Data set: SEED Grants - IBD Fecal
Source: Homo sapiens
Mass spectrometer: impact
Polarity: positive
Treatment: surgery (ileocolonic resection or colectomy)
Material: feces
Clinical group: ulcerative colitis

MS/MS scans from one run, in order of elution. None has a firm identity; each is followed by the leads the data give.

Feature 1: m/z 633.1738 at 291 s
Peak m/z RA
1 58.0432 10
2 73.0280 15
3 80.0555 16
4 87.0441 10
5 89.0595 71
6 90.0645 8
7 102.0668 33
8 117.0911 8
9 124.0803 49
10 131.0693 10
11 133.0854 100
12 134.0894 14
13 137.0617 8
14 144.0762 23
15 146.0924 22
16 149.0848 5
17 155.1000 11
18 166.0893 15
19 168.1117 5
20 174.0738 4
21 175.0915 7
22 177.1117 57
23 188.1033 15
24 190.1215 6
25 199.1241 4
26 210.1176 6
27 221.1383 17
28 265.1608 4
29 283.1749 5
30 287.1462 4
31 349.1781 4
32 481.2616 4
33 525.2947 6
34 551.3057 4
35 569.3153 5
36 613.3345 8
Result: By mass alone: 89.0595 C4H9O2+, 87.0441 C4H7O2+, 73.0280 C3H5O2+. No confident formula. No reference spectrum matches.

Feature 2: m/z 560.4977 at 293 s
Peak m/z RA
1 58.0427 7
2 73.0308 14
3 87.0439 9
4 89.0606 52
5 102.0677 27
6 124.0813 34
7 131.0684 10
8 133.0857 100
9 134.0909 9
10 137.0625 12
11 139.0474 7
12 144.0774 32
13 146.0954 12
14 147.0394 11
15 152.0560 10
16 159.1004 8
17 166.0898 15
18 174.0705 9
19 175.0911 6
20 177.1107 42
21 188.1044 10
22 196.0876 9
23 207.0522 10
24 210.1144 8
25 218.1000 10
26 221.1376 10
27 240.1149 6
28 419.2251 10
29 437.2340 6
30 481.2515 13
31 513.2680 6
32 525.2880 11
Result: By mass alone: 89.0606 C4H9O2+, 87.0439 C4H7O2+. No confident formula. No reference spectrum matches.

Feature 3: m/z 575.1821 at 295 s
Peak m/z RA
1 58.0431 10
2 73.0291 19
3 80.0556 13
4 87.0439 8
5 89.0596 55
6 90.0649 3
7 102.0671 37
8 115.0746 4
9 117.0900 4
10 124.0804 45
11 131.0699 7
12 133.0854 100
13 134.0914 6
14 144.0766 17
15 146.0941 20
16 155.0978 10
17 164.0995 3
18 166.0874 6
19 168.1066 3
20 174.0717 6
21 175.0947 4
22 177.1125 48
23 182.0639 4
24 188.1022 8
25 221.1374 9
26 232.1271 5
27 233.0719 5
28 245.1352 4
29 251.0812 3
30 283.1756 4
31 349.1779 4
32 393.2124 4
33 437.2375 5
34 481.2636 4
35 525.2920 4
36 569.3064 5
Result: By mass alone: 89.0596 C4H9O2+, 87.0439 C4H7O2+, 73.0291 C3H5O2+. No confident formula. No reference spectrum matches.
